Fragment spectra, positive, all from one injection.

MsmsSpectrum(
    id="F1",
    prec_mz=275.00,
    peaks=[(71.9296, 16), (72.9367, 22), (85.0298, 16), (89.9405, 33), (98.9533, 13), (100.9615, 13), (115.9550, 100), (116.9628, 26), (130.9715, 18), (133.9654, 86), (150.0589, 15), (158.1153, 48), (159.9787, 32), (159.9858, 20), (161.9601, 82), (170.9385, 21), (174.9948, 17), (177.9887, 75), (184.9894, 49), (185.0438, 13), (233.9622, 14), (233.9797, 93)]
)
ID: Reads as inorganic or metal-containing ion. RT 1.7 min.

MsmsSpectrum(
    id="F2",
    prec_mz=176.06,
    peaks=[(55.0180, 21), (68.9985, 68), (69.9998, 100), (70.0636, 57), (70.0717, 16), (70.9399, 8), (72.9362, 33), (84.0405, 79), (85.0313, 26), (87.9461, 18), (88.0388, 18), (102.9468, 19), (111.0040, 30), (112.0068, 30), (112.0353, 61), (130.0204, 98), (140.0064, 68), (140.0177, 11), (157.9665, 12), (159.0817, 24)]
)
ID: Reads as inorganic or metal-containing ion. This scan alone may not settle the call. RT 1.7 min.

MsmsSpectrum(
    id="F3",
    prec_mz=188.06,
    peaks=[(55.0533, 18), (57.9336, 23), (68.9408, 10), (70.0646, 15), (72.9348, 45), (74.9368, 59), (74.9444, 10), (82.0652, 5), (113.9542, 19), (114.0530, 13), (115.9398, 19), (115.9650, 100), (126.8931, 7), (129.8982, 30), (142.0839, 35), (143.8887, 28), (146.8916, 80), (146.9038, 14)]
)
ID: Reads as inorganic or metal-containing ion. This scan alone may not settle the call. RT 1.7 min.

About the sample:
Species: Mus musculus
Mass spectrometer: ABI Sciex 5600 TripleTOF
Preparation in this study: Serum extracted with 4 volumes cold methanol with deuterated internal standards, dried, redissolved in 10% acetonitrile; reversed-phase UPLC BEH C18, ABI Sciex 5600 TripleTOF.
Sample: genotype: Ahr knockout (Ahr-/-); material: serum; treatment: none (chow diet); chromatography: Reversed phase; ACQUITY UPLC BEH C18 (100 x 2.1mm,1.7um)
Project: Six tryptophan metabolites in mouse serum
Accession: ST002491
